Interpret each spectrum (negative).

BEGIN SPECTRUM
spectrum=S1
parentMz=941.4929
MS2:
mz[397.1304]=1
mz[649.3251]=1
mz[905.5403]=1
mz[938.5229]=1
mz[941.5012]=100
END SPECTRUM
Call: Best ion formula, uncertain: C49H79ClO13P-. Another ion of the same compound would help confirm this. Retention time: 2.5 min. CE 30.

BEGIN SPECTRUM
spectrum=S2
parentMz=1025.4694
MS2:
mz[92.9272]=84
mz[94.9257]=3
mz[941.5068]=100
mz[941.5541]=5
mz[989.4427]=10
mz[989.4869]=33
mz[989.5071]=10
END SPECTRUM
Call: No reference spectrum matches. No formula scored well. Neutral losses: HCl to 989.4869, 2 H2O to 989.4427. Retention time: 2.5 min. CE 30.

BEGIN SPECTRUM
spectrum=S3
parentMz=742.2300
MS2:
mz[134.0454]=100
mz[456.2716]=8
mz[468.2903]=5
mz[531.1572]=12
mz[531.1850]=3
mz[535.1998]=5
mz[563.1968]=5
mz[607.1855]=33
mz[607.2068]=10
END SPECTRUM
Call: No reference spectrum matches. Candidate ion formulas, none certain: C29H45NO19P- 0.52. Top candidate: [M-H]- of C29H46NO19P. Retention time: 2.6 min. CE 30.

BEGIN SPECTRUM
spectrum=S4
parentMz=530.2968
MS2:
mz[112.0391]=3
mz[120.0122]=4
mz[148.0077]=7
mz[213.1210]=3
mz[224.0666]=11
mz[235.0540]=10
mz[244.1267]=13
mz[255.2315]=52 (C16H31O2-)
mz[480.3013]=100
mz[480.3241]=29
mz[494.2227]=8
mz[530.3008]=8 (precursor)
END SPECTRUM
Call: Composition C24H50ClNO7P-; not identified further. Retention time: 2.6 min. CE 30.

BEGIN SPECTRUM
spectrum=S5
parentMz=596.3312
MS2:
mz[283.2390]=21
mz[327.2299]=81 (C22H31O2-)
mz[546.3420]=100 (C31H48NO7-)
mz[560.3096]=9 (C32H47ClNO5-)
mz[560.3212]=15
mz[569.3230]=21 (C31H50ClO7-)
END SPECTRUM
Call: Tentatively LDGCC 22:6, CCC=CCC=CCC=CCC=CCC=CCC=CCCC(=O)OCC(O)COC(OCC[N+](C)(C)C)C(=O)[O-] or a related isomer (C32H51NO7, [M+Cl]-). Retention time: 2.6 min. CE 30.

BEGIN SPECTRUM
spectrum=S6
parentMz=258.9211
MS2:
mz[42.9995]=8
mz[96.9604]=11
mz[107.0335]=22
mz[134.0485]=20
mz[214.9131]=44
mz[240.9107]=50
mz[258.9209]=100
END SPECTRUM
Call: Reads as inorganic or metal-containing ion. Retention time: 2.6 min. CE 30.

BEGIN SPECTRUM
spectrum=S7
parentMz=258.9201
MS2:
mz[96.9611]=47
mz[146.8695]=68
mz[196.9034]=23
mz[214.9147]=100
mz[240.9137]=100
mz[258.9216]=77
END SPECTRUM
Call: Reads as inorganic or metal-containing ion. This scan alone may not settle the call. Retention time: 2.6 min. CE 30.

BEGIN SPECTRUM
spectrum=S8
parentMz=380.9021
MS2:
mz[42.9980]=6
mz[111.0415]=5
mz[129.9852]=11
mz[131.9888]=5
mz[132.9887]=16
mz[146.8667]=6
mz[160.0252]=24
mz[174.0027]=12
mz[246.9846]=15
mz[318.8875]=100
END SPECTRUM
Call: Reads as inorganic or metal-containing ion. This scan alone may not settle the call. The spectrum may be mixed. Retention time: 2.6 min. CE 30.

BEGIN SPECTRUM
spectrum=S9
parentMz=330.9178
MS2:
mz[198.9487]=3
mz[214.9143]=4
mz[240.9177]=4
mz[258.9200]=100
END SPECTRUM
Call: Reads as metal adduct ion. Retention time: 2.7 min. CE 30.

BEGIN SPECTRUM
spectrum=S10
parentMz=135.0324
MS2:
mz[41.0154]=3
mz[50.0025]=3
mz[65.0157]=43 (C3HN2-)
mz[66.0122]=29
mz[68.0244]=12
mz[92.0246]=100 (C4H2N3-)
mz[93.0315]=11
mz[99.9268]=75
mz[107.0334]=14
mz[108.0382]=34
mz[133.0155]=13
mz[135.0341]=27
END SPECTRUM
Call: Ion C5H3N4O-, likely [M-H]- of C5H4N4O; structure open. This scan alone may not settle the call. The spectrum may be mixed. Retention time: 2.7 min. CE 30.
Ranked candidates for C5H4N4O [M-H]-: 23% Hypoxanthine, Oc1ncnc2nc[nH]c12; 14% Allopurinol, Oc1ncnc2n[nH]cc12; 4% 2-Hydroxypurine, O=c1ncc2[nH]cnc2[nH]1; 59% none of these

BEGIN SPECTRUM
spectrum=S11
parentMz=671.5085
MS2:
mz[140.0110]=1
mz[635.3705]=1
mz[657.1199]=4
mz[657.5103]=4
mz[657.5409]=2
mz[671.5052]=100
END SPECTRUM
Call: Best ion formula, uncertain: C37H72N2O6P-. This scan alone may not settle the call. Retention time: 2.7 min. CE 30.

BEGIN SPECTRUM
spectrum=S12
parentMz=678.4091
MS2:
mz[218.0877]=12
mz[365.3103]=23
mz[409.3052]=100 (C22H46ClO4-)
mz[628.4057]=40
mz[628.4260]=52 (C37H58NO7-)
mz[628.4688]=5
mz[640.2452]=5
mz[642.5215]=8
mz[671.5182]=15
END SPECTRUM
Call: Tentatively CCC=CCC=CCC=CCC=CCC=CCC=CCC=CCCCCCC(=O)OCC(O)COC(OCC[N+](C)(C)C)C(=O)[O-] or a related isomer (C38H61NO7, [M+Cl]-). Retention time: 2.7 min. CE 30.

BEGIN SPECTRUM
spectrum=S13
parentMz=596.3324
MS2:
mz[218.1027]=5 (C9H16NO5-)
mz[283.2405]=23 (C21H31-)
mz[327.2307]=100 (C22H31O2-)
mz[501.2786]=5 (C30H42ClO4-)
mz[546.3423]=45 (C31H48NO7-)
mz[546.4109]=2
END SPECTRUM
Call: Tentatively LDGCC 22:6, CCC=CCC=CCC=CCC=CCC=CCC=CCCC(=O)OCC(O)COC(OCC[N+](C)(C)C)C(=O)[O-] or a related isomer (C32H51NO7, [M+Cl]-). Retention time: 2.7 min. CE 30.

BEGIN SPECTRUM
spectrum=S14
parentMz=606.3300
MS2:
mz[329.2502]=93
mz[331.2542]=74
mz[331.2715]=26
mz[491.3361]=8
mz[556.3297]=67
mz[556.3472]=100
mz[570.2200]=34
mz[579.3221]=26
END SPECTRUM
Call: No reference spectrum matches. Candidate ion formulas, none certain: C29H52NO10S- 0.15. Neutral losses: HCN to 579.3221. Retention time: 2.7 min. CE 30.

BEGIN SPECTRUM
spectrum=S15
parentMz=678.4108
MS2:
mz[218.1029]=7 (C9H16NO5-)
mz[236.1101]=3
mz[365.3108]=2
mz[365.3198]=6 (C27H41-)
mz[390.2003]=3
mz[409.3108]=100
mz[583.3519]=4
mz[583.3682]=7
mz[628.3788]=4 (C37H55ClNO5-)
mz[628.4156]=63
mz[628.4385]=19
mz[671.5081]=13
mz[671.5385]=3
END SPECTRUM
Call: Tentatively CCC=CCC=CCC=CCC=CCC=CCC=CCC=CCCCCCC(=O)OCC(O)COC(OCC[N+](C)(C)C)C(=O)[O-] or a related isomer (C38H61NO7, [M+Cl]-). Retention time: 2.7 min. CE 30.

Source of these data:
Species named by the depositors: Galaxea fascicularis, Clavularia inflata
Mass spectrometer: ABI Sciex 6600 TripleTOF
Method: HILIC, negative mode
Treatment: control (27 °C)
Time: 72 h
Material: whole coral holobiont
This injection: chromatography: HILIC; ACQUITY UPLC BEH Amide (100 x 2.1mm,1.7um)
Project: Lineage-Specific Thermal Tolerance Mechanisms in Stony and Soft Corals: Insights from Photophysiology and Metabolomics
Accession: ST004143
